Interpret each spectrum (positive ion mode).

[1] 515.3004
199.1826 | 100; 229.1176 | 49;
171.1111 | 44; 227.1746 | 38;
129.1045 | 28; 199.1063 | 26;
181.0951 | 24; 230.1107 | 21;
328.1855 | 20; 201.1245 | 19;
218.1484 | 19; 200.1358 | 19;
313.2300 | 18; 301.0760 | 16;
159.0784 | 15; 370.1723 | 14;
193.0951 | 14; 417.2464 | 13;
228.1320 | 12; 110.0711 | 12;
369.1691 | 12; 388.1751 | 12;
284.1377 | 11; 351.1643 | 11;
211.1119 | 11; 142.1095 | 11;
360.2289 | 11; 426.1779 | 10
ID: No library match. Formula: undetermined. RT 2.6 min.

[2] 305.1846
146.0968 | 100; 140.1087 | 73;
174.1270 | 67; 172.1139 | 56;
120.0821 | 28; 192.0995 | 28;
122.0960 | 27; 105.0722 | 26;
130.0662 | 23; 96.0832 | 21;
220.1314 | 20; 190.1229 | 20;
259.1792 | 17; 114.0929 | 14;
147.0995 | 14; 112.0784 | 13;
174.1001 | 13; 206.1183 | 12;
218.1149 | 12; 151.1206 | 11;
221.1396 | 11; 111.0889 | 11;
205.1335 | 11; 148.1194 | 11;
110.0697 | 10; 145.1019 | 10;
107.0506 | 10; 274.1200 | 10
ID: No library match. Tentative formulas, best first: C17H25N2O3+ (score 0.87, explains 70%). The first would be C17H24N2O3 as [M+H]+. Assuming C17H25N2O3+: assigned ions: 259.1792 C16H23N2O+, 206.1183 C12H16NO2+, 205.1335 C12H17N2O+, 190.1229 C12H16NO+, 174.1270 C12H16N+, 172.1139 C12H14N+, 146.0968 C10H12N+, 145.1019 C11H13+, 140.1087 C8H14NO+, 130.0662 C9H8N+, 122.0960 C8H12N+, 120.0821 C8H10N+, 114.0929 C6H12NO+, 107.0506 C7H7O+. Losses from the precursor: CH2O2 to 259.1792. RT 2.9 min.

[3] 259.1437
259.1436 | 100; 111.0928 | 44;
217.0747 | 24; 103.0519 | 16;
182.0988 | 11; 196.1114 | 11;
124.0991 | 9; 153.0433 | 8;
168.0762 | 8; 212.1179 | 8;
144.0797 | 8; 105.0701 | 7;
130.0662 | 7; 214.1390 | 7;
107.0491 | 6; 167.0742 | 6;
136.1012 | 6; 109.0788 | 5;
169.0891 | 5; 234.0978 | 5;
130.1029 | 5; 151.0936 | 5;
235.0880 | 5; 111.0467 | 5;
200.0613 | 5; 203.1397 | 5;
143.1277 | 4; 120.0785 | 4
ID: Best ion formula, uncertain: C15H19N2O2+. RT 2.9 min.
Assigned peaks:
259.1436 C15H19N2O2+ (precursor)
196.1114 C14H14N+ (CH5NO2 lost)
130.0662 C9H8N+ (C6H11NO2 lost)
111.0928 C6H11N2+ (C9H8O2 lost)
107.0491 C7H7O+ (C8H12N2O lost)
105.0701 C8H9+ (C7H10N2O2 lost)
103.0519 C3H7N2O2+ (C12H12 lost)

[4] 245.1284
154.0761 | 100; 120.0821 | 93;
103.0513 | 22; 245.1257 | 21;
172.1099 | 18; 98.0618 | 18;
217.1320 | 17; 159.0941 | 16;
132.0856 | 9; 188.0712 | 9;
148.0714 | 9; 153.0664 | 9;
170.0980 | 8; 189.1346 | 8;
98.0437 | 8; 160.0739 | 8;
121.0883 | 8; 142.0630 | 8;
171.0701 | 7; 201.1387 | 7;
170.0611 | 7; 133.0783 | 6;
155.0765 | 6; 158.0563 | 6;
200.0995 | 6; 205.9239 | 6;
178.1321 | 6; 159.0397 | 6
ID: C14H17N2O2+; most likely C14H16N2O2 as [M+H]+. No structure assigned. RT 3.1 min.

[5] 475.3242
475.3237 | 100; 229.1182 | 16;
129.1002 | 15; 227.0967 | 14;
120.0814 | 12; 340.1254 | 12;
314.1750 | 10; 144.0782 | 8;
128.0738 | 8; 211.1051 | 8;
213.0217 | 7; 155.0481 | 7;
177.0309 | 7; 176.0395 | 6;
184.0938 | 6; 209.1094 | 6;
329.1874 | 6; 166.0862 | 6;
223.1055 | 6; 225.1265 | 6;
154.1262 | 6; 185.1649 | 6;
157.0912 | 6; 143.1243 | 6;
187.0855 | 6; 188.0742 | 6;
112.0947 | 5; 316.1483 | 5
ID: Best ion formula, uncertain: C24H44N4NaO4+. This ion alone may not settle the call. RT 3.1 min.
Assigned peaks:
475.3237 C24H44N4NaO4+ (precursor)
329.1874 C17H26N2NaO3+ (C7H18N2O lost)
314.1750 C17H25NNaO3+ (C7H19N3O lost)
223.1055 C9H16N2NaO3+
211.1051 C8H16N2NaO3+
209.1094 C14H13N2+
185.1649 C10H21N2O+
166.0862 C9H12NO2+
120.0814 C8H10N+

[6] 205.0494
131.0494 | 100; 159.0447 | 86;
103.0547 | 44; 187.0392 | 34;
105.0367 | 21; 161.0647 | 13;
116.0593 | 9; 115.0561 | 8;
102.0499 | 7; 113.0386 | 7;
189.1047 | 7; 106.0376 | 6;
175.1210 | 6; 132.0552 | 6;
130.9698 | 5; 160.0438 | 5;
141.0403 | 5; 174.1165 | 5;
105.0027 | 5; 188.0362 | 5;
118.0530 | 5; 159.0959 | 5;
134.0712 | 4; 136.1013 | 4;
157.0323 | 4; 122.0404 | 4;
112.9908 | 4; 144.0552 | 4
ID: C11H9O4+; most likely C11H8O4 as [M+H]+. No structure assigned. This scan alone may not settle the call. RT 3.1 min.
Assigned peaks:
187.0392 C11H7O3+ (H2O lost)
159.0447 C10H7O2+ (CH2O2 lost)
131.0494 C9H7O+ (C2H2O3 lost)
113.0386 C9H5+ (C2H4O4 lost)
103.0547 C8H7+ (C3H2O4 lost)

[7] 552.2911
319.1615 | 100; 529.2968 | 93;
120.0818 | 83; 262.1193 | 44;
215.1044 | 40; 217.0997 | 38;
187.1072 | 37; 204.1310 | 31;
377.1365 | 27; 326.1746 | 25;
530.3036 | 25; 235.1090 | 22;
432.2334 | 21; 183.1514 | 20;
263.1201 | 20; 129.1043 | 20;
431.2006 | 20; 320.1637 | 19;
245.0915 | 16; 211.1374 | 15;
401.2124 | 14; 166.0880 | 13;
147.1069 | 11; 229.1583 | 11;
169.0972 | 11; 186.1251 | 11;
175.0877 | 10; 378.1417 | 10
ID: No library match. Formula: undetermined. Low-mass fragments fit 120.0818 C8H10N+. Often a marker: 120.0818 (phenylalanine immonium); isomers are possible. RT 3.2 min.

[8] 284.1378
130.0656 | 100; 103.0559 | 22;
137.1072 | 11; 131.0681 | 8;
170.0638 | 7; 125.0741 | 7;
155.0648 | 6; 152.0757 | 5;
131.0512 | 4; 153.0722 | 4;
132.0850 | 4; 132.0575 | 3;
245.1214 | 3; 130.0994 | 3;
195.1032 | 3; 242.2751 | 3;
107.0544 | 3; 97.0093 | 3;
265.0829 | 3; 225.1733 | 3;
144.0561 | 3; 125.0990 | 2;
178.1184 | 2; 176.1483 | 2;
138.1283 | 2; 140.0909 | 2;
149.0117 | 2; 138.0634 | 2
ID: Tentatively cyclo(L-Trp-L-Pro), O=C1NC(Cc2c[nH]c3ccccc23)C(=O)N2CCCC12 or a related isomer (C16H17N3O2, [M+H]+). RT 3.2 min.
Chance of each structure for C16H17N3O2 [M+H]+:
cyclo(L-Trp-L-Pro), O=C1NC(Cc2c[nH]c3ccccc23)C(=O)N2CCCC12, p=58%
not listed, p=42%
Assigned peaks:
137.1072 C8H13N2+ (C8H5NO2 lost)
130.0656 C9H8N+ (C7H10N2O2 lost)
103.0559 C8H7+ (C8H11N3O2 lost)

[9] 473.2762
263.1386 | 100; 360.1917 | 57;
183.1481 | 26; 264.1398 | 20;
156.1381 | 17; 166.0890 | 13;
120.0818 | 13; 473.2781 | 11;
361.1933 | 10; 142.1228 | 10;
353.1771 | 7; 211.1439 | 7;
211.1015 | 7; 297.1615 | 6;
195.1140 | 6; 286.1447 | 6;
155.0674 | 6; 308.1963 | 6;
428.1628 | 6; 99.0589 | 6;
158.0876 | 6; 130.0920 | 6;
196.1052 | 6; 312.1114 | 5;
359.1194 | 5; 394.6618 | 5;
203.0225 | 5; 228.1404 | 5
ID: C25H37N4O5+; most likely C25H36N4O5 as [M+H]+. No structure assigned. Class: Polypeptides. This scan alone may not settle the call. RT 3.3 min.
Chance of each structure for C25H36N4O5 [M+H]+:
CCC(C)C(N)C(=O)N1CCCC1C(=O)N1CCCC1C(=O)NC(Cc1ccccc1)C(=O)O (in silico), p=6%
CC(C)CC(N)C(=O)N1CCCC1C(=O)N1CCCC1C(=O)NC(Cc1ccccc1)C(=O)O (in silico), p=5%
not listed, p=89%
Assigned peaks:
473.2781 C25H37N4O5+ (precursor)
360.1917 C19H26N3O4+ (C6H11NO lost)
353.1771 C22H25O4+ (C3H12N4O lost)
308.1963 C16H26N3O3+ (C9H11NO2 lost)
297.1615 C18H21N2O2+ (C7H16N2O3 lost)
286.1447 C17H20NO3+ (C8H17N3O2 lost)
263.1386 C14H19N2O3+
228.1404 C15H18NO+
211.1439 C11H19N2O2+
195.1140 C10H15N2O2+
183.1481 C10H19N2O+
156.1381 C9H18NO+
155.0674 C3H11N2O5+
142.1228 C8H16NO+
120.0818 C8H10N+

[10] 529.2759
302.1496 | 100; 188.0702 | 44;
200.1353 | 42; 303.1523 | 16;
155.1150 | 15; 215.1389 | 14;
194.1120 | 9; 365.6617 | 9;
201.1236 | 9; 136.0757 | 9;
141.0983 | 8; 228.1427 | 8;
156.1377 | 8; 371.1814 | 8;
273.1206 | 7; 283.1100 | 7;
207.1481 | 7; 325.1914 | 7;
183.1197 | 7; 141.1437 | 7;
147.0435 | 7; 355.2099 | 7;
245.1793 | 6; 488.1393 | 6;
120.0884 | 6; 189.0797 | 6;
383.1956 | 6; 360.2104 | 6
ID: C26H37N6O6+; most likely C26H36N6O6 as [M+H]+. No structure assigned. This scan alone may not settle the call. RT 3.4 min.
Chance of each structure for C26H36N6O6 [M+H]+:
CCC(C)C(NC(=O)C(N)CC(N)=O)C(=O)N1CCCC1C(=O)NC(Cc1c[nH]c2ccccc12)C(=O)O (in silico), p=12%
CC(C)CC(NC(=O)C(N)CC(N)=O)C(=O)N1CCCC1C(=O)NC(Cc1c[nH]c2ccccc12)C(=O)O (in silico), p=4%
not listed, p=84%
Assigned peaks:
360.2104 C23H26N3O+ (C3H11N3O5 lost)
325.1914 C20H25N2O2+
302.1496 C16H20N3O3+
273.1206 C10H17N4O5+
215.1389 C10H19N2O3+
201.1236 C9H17N2O3+
188.0702 C11H10NO2+
156.1377 C9H18NO+
147.0435 C9H7O2+
136.0757 C8H10NO+

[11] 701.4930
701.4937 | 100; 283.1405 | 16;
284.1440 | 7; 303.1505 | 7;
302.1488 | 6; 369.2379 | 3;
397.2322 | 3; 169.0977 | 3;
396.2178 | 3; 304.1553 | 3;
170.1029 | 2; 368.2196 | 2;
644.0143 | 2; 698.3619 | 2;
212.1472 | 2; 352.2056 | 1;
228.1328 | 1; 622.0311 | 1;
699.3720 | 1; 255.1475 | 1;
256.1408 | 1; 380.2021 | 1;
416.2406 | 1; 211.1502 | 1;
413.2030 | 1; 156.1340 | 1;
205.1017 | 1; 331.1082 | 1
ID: C36H66N6NaO6+; most likely C18H33N3O3 as [2M+Na]+. No structure assigned. This ion alone may not settle the call. RT 3.5 min.
Assigned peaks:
701.4937 C36H66N6NaO6+ (precursor)
413.2030 C21H30N2NaO5+
396.2178 C22H31NNaO4+
303.1505 C20H19N2O+
212.1472 C7H19N5NaO+

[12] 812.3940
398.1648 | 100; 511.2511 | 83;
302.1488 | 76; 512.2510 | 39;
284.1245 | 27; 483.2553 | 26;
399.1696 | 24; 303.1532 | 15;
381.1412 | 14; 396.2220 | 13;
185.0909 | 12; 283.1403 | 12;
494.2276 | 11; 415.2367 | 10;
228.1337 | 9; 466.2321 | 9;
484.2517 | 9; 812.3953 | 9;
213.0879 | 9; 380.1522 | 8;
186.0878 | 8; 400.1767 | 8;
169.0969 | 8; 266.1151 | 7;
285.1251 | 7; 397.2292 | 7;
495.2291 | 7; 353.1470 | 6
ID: C38H54N9O11+; most likely C38H53N9O11 as [M+H]+. No structure assigned. RT 3.5 min.
Assigned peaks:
812.3953 C38H54N9O11+ (precursor)
186.0878 C7H12N3O3+
169.0969 C8H13N2O2+

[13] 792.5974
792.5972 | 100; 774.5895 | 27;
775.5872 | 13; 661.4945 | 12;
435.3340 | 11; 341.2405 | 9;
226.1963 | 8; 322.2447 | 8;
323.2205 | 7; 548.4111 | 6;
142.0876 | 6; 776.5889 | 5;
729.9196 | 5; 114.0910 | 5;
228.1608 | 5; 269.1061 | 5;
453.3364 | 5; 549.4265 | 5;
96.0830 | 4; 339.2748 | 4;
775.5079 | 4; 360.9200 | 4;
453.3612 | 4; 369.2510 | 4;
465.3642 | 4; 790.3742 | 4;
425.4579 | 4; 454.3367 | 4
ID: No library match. Formula: undetermined. Losses from the precursor: H2O to 774.5895. Low-mass fragments fit 142.0876 C7H12NO2+. RT 3.6 min.

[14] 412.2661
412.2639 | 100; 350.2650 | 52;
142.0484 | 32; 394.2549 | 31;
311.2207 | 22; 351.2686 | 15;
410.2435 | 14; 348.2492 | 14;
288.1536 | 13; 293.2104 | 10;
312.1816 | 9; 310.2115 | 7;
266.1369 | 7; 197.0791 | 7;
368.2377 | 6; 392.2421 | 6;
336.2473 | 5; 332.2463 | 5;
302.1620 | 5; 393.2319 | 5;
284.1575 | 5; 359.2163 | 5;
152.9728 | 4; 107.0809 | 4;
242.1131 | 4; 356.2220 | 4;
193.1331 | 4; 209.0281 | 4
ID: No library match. Tentative formulas, best first: C20H39NNaO6+ (score 0.26, explains 75%). Losses from the precursor: H2O to 394.2549, CH2O2 + H2O to 348.2492. Low-mass fragments fit 107.0809 C3H11N2O2+. RT 4.1 min.

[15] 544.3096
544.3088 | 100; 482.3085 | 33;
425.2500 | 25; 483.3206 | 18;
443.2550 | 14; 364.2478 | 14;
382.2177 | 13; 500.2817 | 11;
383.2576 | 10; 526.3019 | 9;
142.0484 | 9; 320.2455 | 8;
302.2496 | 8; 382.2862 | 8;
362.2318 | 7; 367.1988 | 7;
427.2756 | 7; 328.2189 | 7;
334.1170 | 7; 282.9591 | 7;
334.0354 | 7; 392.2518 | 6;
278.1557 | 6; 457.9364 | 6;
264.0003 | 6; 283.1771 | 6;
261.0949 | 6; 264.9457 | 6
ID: Best ion formula, uncertain: C25H47NNaO10+. This ion alone may not settle the call. RT 4.2 min.
Assigned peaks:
544.3088 C25H47NNaO10+ (precursor)
526.3019 C25H45NNaO9+ (H2O lost)
500.2817 C23H43NNaO9+ (C2H4O lost)
482.3085 C24H45NNaO7+ (CH2O3 lost)
425.2500 C21H38NaO7+ (C4H9NO3 lost)
382.2177 C18H33NNaO6+ (C7H14O4 lost)
367.1988 C16H31O9+ (C9H16NNaO lost)
364.2478 C19H35NNaO4+ (C6H12O6 lost)
362.2318 C19H33NNaO4+ (C6H14O6 lost)
334.1170 C13H20NO9+
320.2455 C16H34NO5+
283.1771 C12H27O7+
278.1557 C19H20NO+
261.0949 C9H18NaO7+
142.0484 C4H9NNaO3+

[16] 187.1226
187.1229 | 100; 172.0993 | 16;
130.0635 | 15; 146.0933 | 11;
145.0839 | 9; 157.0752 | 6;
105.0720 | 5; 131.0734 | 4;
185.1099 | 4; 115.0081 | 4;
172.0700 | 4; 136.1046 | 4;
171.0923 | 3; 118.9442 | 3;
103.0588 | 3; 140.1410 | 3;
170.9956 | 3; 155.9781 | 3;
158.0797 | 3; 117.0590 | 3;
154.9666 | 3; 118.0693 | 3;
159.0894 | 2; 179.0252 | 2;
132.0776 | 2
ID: Composition C12H15N2+; not identified further. RT 4.3 min.

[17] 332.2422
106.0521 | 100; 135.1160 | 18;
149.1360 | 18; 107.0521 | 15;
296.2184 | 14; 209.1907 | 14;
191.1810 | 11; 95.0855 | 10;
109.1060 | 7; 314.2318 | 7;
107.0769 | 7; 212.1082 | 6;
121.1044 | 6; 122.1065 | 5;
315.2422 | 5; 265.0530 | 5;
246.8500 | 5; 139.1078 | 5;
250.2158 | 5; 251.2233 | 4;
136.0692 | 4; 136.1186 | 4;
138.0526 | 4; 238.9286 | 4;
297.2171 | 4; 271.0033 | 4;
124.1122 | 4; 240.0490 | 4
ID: Composition C17H34NO5+; not identified further. Much of the strong signal is not assigned to this ion. RT 4.5 min.

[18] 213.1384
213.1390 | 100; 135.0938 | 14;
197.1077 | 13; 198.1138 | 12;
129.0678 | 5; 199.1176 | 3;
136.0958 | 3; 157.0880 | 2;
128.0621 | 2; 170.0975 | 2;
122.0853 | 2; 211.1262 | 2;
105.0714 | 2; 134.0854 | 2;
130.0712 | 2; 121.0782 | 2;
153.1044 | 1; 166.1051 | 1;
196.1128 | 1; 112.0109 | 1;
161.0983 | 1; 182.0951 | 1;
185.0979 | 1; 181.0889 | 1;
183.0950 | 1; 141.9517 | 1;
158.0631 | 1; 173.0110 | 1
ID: Composition C14H17N2+; not identified further. This scan alone may not settle the call. RT 4.6 min.

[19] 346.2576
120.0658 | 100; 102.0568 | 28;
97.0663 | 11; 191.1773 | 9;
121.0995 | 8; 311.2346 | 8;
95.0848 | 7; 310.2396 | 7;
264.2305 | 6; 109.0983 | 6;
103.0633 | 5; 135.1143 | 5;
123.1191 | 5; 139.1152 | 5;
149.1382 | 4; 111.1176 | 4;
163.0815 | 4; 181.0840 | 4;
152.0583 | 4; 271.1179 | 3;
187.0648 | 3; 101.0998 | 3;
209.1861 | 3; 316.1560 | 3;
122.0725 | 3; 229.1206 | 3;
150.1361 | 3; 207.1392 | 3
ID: C18H36NO5+; most likely C18H35NO5 as [M+H]+. No structure assigned. RT 4.6 min.
Assigned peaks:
310.2396 C18H32NO3+ (2 H2O lost)
264.2305 C17H30NO+ (CH6O4 lost)
120.0658 C4H10NO3+
97.0663 C6H9O+
95.0848 C7H11+

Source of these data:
Organism: Bacillus subtilis
Acquired on: maXis
Sample: genotype: morphotype S; strain: EA-CB0015
Study: Morphotypes of Bacillus subtilis EA-CB0015
